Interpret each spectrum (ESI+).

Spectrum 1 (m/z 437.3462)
ms2 = [(57.0698, 10, "C4H9+"), (71.0849, 14, "C5H11+"), (85.1006, 15, "C6H13+"), (87.0431, 5, "C4H7O2+"), (89.0591, 100, "C4H9O2+"), (107.0691, 6, "C4H11O3+"), (130.0849, 6), (133.0853, 67, "C6H13O3+"), (138.1011, 3), (177.1118, 16, "C8H17O4+"), (248.8630, 5)]
[M+H]+ of C23H48O7; a weak lead is CCCCCCCCCCCOCCOCCOCCOCCOCCOCCO or something close to it. Class: Organooxygen compounds. Retention time: 9.9 min.
Possible structures for C23H48O7 [M+H]+ (probability): CCCCCCCCCCCOCCOCCOCCOCCOCCOCCO: 0.59; not listed: 0.41

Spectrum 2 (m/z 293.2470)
ms2 = [(81.0695, 25, "C6H9+"), (83.0851, 13, "C6H11+"), (95.0851, 62, "C7H11+"), (97.1008, 13, "C7H13+"), (107.0851, 16, "C8H11+"), (109.0646, 11, "C7H9O+"), (109.1007, 90, "C8H13+"), (121.1007, 22, "C9H13+"), (123.0800, 89, "C8H11O+"), (123.1164, 99, "C9H15+"), (125.0957, 18, "C8H13O+"), (135.1166, 20, "C10H15+"), (137.0956, 23, "C9H13O+"), (137.1320, 31, "C10H17+"), (147.1166, 13, "C11H15+"), (149.1322, 20, "C11H17+"), (151.1111, 14, "C10H15O+"), (151.1477, 16, "C11H19+"), (163.1114, 13, "C11H15O+"), (163.1479, 15, "C12H19+"), (165.1270, 14, "C11H17O+"), (177.1269, 13, "C12H17O+"), (219.2103, 16, "C16H27+ loss of C3H6O2"), (243.2104, 13, "C18H27+ loss of CH6O2"), (261.2209, 17, "C18H29O+ loss of CH4O"), (275.2003, 34), (275.2374, 11), (293.2446, 100, "precursor")]
Tentatively the lipid FA 18:3 methyl ester (C19H32O2, [M+H]+). Retention time: 10.1 min.

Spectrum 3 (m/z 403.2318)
ms2 = [(95.0849, 58, "C7H11+"), (107.0847, 27, "C8H11+"), (109.1007, 100, "C8H13+"), (121.1006, 64, "C9H13+"), (123.0799, 42, "C8H11O+"), (123.1161, 73, "C9H15+"), (125.0951, 27, "C8H13O+"), (129.0176, 55, "C5H5O4+"), (133.1008, 32, "C10H13+"), (135.1160, 50, "C10H15+"), (137.0958, 41, "C9H13O+"), (137.1320, 43, "C10H17+"), (147.1155, 25, "C11H15+"), (149.1323, 57, "C11H17+"), (151.1115, 32, "C10H15O+"), (157.0122, 30, "C6H5O5+"), (159.1161, 28, "C12H15+"), (161.1322, 30, "C12H17+"), (163.1102, 26, "C11H15O+"), (163.1480, 46, "C12H19+"), (175.1481, 28, "C13H19+"), (177.1257, 26, "C12H17O+"), (177.1631, 40, "C13H21+"), (185.0806, 47, "C9H13O4+"), (189.1620, 27, "C14H21+"), (359.2904, 26), (385.2740, 56), (385.3057, 53)]
Likely formula C20H34O8 ([M+H]+, ion C20H35O8+). Retention time: 10.2 min.
Possible structures for C20H34O8 [M+H]+ (probability): 2-hydroxy-2-(2-oxo-2-tetradecanoyloxyethyl)butanedioic acid, CCCCCCCCCCCCCC(=O)OC(=O)CC(O)(CC(=O)O)C(=O)O: 0.09; CCCCC(CCCC)(CCCC)C(=O)OC(=O)CC(O)(CC(=O)O)C(=O)O: 0.04; not listed: 0.87

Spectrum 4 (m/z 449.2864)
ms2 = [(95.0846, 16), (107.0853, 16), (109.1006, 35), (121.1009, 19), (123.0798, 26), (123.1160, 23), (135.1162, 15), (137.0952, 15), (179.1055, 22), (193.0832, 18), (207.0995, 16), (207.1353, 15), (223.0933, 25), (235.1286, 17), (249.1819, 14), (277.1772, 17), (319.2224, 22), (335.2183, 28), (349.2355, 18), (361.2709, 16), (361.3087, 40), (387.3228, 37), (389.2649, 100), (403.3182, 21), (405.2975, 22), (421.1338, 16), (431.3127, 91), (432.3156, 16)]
Losses from the precursor: C2H4O2 to 389.2649. Small ions: 137.0952 C9H13O+, 135.1162 C10H15+, 123.1160 C9H15+, 123.0798 C8H11O+, 121.1009 C9H13+, 109.1006 C8H13+, 107.0853 C8H11+, 95.0846 C7H11+. Retention time: 10.1 min.

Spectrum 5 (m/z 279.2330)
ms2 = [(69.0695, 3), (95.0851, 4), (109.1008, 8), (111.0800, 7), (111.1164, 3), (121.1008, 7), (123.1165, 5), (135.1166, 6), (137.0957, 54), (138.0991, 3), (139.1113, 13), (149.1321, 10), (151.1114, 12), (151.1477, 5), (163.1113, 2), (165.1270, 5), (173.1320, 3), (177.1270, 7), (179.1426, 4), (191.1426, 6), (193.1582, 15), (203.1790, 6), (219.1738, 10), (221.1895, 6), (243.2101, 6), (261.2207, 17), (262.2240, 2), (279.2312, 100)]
Small ions: 165.1270 C11H17O+, 151.1477 C11H19+, 151.1114 C10H15O+, 149.1321 C11H17+, 139.1113 C9H15O+, 137.0957 C9H13O+, 135.1166 C10H15+, 123.1165 C9H15+, 121.1008 C9H13+, 111.1164 C8H15+, 111.0800 C7H11O+, 109.1008 C8H13+, 95.0851 C7H11+, 69.0695 C5H9+. Retention time: 9.4 min.

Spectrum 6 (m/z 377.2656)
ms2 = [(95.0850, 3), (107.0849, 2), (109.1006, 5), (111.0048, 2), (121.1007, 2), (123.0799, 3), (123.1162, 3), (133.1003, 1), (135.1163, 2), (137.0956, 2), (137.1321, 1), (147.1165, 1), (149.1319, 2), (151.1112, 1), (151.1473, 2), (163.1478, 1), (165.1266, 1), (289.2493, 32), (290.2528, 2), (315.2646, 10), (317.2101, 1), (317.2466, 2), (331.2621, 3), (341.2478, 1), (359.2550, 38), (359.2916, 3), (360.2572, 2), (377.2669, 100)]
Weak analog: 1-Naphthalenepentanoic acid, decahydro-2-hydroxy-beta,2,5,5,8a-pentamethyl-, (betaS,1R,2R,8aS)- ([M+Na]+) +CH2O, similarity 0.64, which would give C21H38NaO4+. Formula candidates: C21H38NaO4+ 0.50. Losses from the precursor: H2O to 359.2550. Small ions: 149.1319 C11H17+, 137.0956 C9H13O+, 135.1163 C10H15+, 123.1162 C9H15+, 123.0799 C8H11O+, 121.1007 C9H13+, 109.1006 C8H13+, 95.0850 C7H11+. Retention time: 9.6 min.

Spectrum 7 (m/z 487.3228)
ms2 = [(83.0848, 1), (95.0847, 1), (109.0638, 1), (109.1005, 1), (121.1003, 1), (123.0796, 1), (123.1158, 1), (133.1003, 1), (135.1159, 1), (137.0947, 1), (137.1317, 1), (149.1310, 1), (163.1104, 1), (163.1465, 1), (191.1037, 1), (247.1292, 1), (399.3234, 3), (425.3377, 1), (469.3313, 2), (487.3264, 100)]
Small ions: 137.1317 C10H17+, 135.1159 C10H15+, 133.1003 C10H13+, 123.1158 C9H15+, 123.0796 C8H11O+, 121.1003 C9H13+, 109.1005 C8H13+, 95.0847 C7H11+, 83.0848 C6H11+. Retention time: 10.4 min.

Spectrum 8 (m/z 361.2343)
ms2 = [(81.0692, 1, "C6H9+"), (83.0851, 1, "C6H11+"), (95.0849, 2, "C7H11+"), (97.1006, 1, "C7H13+"), (107.0849, 1, "C8H11+"), (109.0642, 1, "C7H9O+"), (109.1006, 3, "C8H13+"), (121.1006, 2, "C9H13+"), (123.0798, 1, "C8H11O+"), (123.1162, 2, "C9H15+"), (135.1162, 1, "C10H15+"), (137.0955, 1, "C9H13O+"), (137.1316, 1, "C10H17+"), (147.1161, 1, "C11H15+"), (149.0954, 1, "C10H13O+"), (149.1319, 2, "C11H17+"), (151.1111, 1, "C10H15O+"), (161.1319, 1, "C12H17+"), (163.1109, 1, "C11H15O+"), (163.1475, 1, "C12H19+"), (173.1318, 1, "C13H17+"), (175.1475, 1, "C13H19+"), (177.1634, 1, "C13H21+"), (191.1789, 1, "C14H23+"), (333.2772, 1), (343.2257, 1), (343.2630, 2), (361.2339, 100, "precursor")]
Best ion formula, uncertain: C20H34NaO4+. Class: Prenol lipids. Retention time: 10.0 min.

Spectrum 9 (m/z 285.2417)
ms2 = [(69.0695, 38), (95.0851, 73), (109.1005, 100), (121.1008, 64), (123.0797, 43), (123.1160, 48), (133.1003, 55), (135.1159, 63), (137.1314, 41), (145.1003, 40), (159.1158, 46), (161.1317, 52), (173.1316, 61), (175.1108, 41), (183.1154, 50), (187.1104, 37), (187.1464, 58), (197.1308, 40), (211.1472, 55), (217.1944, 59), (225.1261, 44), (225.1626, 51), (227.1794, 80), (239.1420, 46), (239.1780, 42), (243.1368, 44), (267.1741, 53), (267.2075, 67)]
Best ion formula, uncertain: C17H33O3+. Retention time: 10.0 min.

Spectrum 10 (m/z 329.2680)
ms2 = [(95.0851, 59, "C7H11+"), (109.1004, 100, "C8H13+"), (119.0849, 60, "C9H11+"), (121.1007, 94, "C9H13+"), (123.1166, 81, "C9H15+"), (135.1164, 62, "C10H15+"), (137.0955, 77, "C9H13O+"), (145.1006, 57, "C11H13+"), (147.1159, 62, "C11H15+"), (159.1165, 62, "C12H15+"), (161.1313, 93, "C12H17+"), (173.1321, 64, "C13H17+"), (175.1473, 59, "C13H19+"), (187.1115, 60), (187.1474, 60), (311.2014, 62), (311.2379, 76), (311.2713, 54)]
Best ion formula, uncertain: C19H37O4+. Retention time: 10.1 min.

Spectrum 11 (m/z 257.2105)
ms2 = [(69.0694, 8, "C5H9+"), (81.0694, 7, "C6H9+"), (83.0849, 8, "C6H11+"), (95.0851, 14, "C7H11+"), (107.0849, 15, "C8H11+"), (109.1006, 37, "C8H13+"), (111.1160, 10, "C8H15+"), (119.0849, 19, "C9H11+"), (121.1008, 7, "C9H13+"), (123.1163, 6, "C9H15+"), (125.0954, 14, "C8H13O+"), (127.1112, 13, "C8H15O+"), (133.1007, 18, "C10H13+"), (141.0909, 8, "C8H13O2+"), (147.1163, 15), (149.1319, 75), (151.1112, 8), (161.1313, 10, "C12H17+ loss of C3H12O3"), (163.1475, 8, "C12H19+ loss of C3H10O3"), (165.1633, 6, "C12H21+ loss of C3H8O3"), (173.1316, 8, "C13H17+ loss of C2H12O3"), (189.1630, 100, "C14H21+ loss of CH8O3"), (197.1320, 9), (207.1736, 24, "C14H23O+ loss of CH6O2"), (211.1474, 10), (215.1422, 11), (239.1432, 9), (239.1784, 10)]
Likely formula C15H28O3 ([M+H]+, ion C15H29O3+). Retention time: 9.4 min.

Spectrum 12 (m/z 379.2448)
ms2 = [(95.0851, 2, "C7H11+"), (107.0852, 1, "C8H11+"), (109.1007, 2, "C8H13+"), (121.1007, 1, "C9H13+"), (123.0800, 2, "C8H11O+"), (123.1165, 2, "C9H15+"), (125.0204, 4, "C4H6NaO3+"), (125.0954, 1, "C8H13O+"), (135.1163, 1, "C10H15+"), (137.0958, 2, "C9H13O+"), (149.0948, 1, "C10H13O+"), (149.1320, 2, "C11H17+"), (151.0748, 1, "C9H11O2+"), (165.0894, 1, "C10H13O2+"), (179.0674, 2, "C8H12NaO3+"), (181.0835, 1, "C8H14NaO3+"), (193.0832, 2, "C9H14NaO3+"), (237.1099, 1), (277.2135, 1, "C16H30NaO2+"), (291.2305, 1, "C19H31O2+ loss of CH5NaO3"), (317.2444, 2, "C19H34NaO2+ loss of CH2O3"), (319.2261, 3, "C20H31O3+ loss of H5NaO2"), (321.2048, 1), (333.2424, 1), (343.2642, 1), (361.2369, 3), (361.2749, 3), (379.2444, 100, "precursor")]
Tentatively 13,14-dihydro Prostaglandin E1, CCCCCC(O)CCC1C(O)CC(=O)C1CCCCCCC(=O)O (C20H36O5, [M+Na]+). Retention time: 9.1 min.
Possible structures for C20H36O5 [M+Na]+ (probability): 13,14-dihydro Prostaglandin E1, CCCCCC(O)CCC1C(O)CC(=O)C1CCCCCCC(=O)O: 0.56; not listed: 0.44

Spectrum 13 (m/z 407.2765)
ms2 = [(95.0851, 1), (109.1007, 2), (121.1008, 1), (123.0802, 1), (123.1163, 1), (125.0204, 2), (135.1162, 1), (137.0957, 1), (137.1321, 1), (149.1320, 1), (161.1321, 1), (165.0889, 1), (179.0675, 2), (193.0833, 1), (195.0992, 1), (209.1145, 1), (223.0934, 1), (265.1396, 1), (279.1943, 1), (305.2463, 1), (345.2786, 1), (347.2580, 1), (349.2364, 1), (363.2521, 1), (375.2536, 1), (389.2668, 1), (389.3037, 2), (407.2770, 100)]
Small ions: 161.1321 C12H17+, 149.1320 C11H17+, 137.1321 C10H17+, 137.0957 C9H13O+, 135.1162 C10H15+, 123.1163 C9H15+, 123.0802 C8H11O+, 121.1008 C9H13+, 109.1007 C8H13+, 95.0851 C7H11+. Retention time: 9.7 min.

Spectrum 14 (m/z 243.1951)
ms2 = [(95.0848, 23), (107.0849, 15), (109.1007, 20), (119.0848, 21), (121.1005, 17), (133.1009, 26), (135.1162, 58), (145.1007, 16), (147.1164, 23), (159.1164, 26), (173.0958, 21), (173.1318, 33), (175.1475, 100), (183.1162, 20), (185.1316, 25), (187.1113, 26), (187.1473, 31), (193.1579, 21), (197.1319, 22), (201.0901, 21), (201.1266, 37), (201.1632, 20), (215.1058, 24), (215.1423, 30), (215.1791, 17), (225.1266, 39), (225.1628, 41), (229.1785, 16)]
Best ion formula, uncertain: C14H27O3+. Retention time: 9.2 min.

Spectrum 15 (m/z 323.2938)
ms2 = [(69.0695, 24, "C5H9+"), (83.0851, 23, "C6H11+"), (95.0850, 66, "C7H11+"), (97.1009, 22, "C7H13+"), (107.0850, 30, "C8H11+"), (109.1007, 88, "C8H13+"), (111.0801, 23, "C7H11O+"), (111.1163, 25, "C8H15+"), (121.1006, 44, "C9H13+"), (123.0800, 23, "C8H11O+"), (123.1164, 100, "C9H15+"), (125.0958, 23, "C8H13O+"), (133.1010, 22, "C10H13+"), (135.1165, 49, "C10H15+"), (137.0957, 32, "C9H13O+"), (137.1320, 59, "C10H17+"), (149.1320, 41, "C11H17+"), (151.1477, 26, "C11H19+"), (161.1322, 23, "C12H17+"), (163.1476, 43, "C12H19+"), (165.1270, 26, "C11H17O+"), (177.1633, 36, "C13H21+"), (179.1426, 50, "C12H19O+"), (193.1582, 24, "C13H21O+"), (251.1249, 31), (287.2352, 35), (291.2306, 50), (305.2464, 94)]
Best ion formula, uncertain: C21H39O2+. The call may need more than this one scan. Retention time: 10.3 min.

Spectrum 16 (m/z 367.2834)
ms2 = [(83.0851, 32, "C6H11+"), (95.0850, 62, "C7H11+"), (107.0849, 28, "C8H11+"), (109.1007, 98, "C8H13+"), (111.0434, 27, "C6H7O2+"), (111.1164, 26, "C8H15+"), (121.1007, 51, "C9H13+"), (123.0799, 33, "C8H11O+"), (123.1163, 65, "C9H15+"), (135.1163, 43, "C10H15+"), (137.0956, 42, "C9H13O+"), (137.1320, 46, "C10H17+"), (147.1166, 27, "C11H15+"), (149.1320, 44, "C11H17+"), (151.1474, 30, "C11H19+"), (161.1318, 28, "C12H17+"), (163.1475, 36, "C12H19+"), (177.1267, 38, "C12H17O+"), (303.2681, 34), (307.1880, 100), (307.2255, 35, "C19H31O3+ loss of C3H8O"), (317.2472, 51, "C21H33O2+ loss of CH6O2"), (321.2787, 36), (331.2260, 28), (331.2631, 87), (335.2226, 38), (349.2357, 33), (349.2739, 39)]
Ion formula C22H39O4+; adduct and structure open. Retention time: 9.5 min.

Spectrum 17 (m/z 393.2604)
ms2 = [(83.0851, 1, "C6H11+"), (89.0593, 2), (95.0850, 2, "C7H11+"), (97.1008, 1, "C7H13+"), (107.0849, 1, "C8H11+"), (109.1007, 3, "C8H13+"), (111.1166, 1, "C8H15+"), (121.1005, 2, "C9H13+"), (123.0411, 4, "C5H8NaO2+"), (123.0800, 2, "C8H11O+"), (123.1164, 2, "C9H15+"), (133.0856, 1), (135.1164, 1, "C10H15+"), (137.0955, 1, "C9H13O+"), (137.1320, 1, "C10H17+"), (139.1113, 1, "C9H15O+"), (149.1320, 2, "C11H17+"), (163.1476, 1, "C12H19+"), (179.1062, 1, "C11H15O2+"), (279.1925, 4, "C15H28NaO3+"), (293.2080, 2, "C16H30NaO3+"), (319.2243, 1), (333.2402, 1, "C21H33O3+ loss of H5NaO2"), (347.2936, 1), (357.2783, 1), (361.3106, 1), (375.2888, 2), (393.2590, 100, "precursor")]
Best ion formula, uncertain: C21H38NaO5+. Retention time: 10.2 min.

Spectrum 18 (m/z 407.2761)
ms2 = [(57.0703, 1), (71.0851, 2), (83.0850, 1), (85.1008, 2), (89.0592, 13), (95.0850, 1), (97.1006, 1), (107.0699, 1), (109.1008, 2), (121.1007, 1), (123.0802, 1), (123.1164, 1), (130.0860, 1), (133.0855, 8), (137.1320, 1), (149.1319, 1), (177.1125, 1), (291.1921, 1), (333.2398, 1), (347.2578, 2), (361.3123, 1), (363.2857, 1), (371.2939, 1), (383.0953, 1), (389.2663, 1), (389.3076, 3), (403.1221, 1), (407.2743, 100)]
Formula candidates: C22H40NaO5+ 0.28. Small ions: 149.1319 C11H17+, 137.1320 C10H17+, 133.0855 C6H13O3+, 130.0860 C6H12NO2+, 123.1164 C9H15+, 123.0802 C8H11O+, 121.1007 C9H13+, 109.1008 C8H13+, 107.0699 C4H11O3+, 97.1006 C7H13+, 95.0850 C7H11+, 89.0592 C4H9O2+, 85.1008 C6H13+, 83.0850 C6H11+, 71.0851 C5H11+. Commonly read as 133.0855 (polyethylene glycol unit), 89.0592 (polyethylene glycol unit), though other structures fit. Retention time: 10.3 min.

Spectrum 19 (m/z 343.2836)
ms2 = [(95.0850, 97, "C7H11+"), (107.0848, 61, "C8H11+"), (109.1009, 100, "C8H13+"), (119.0848, 54, "C9H11+"), (121.1005, 68, "C9H13+"), (123.1160, 58, "C9H15+"), (133.1008, 60, "C10H13+"), (135.1162, 59, "C10H15+"), (147.1157, 78, "C11H15+"), (149.1319, 53, "C11H17+"), (159.1163, 52, "C12H15+"), (161.1320, 75, "C12H17+"), (173.1317, 50, "C13H17+"), (175.1116, 52, "C12H15O+"), (187.1475, 53, "C14H19+"), (215.1797, 51), (325.2164, 57), (325.2537, 82)]
Best ion formula, uncertain: C20H39O4+. Retention time: 10.3 min.

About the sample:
Source given for the study: environmental samples
Instrument: Q Exactive
Study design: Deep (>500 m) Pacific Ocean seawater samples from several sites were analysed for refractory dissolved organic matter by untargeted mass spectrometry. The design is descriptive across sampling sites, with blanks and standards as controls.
Material: deep seawater dissolved organic matter
Setting: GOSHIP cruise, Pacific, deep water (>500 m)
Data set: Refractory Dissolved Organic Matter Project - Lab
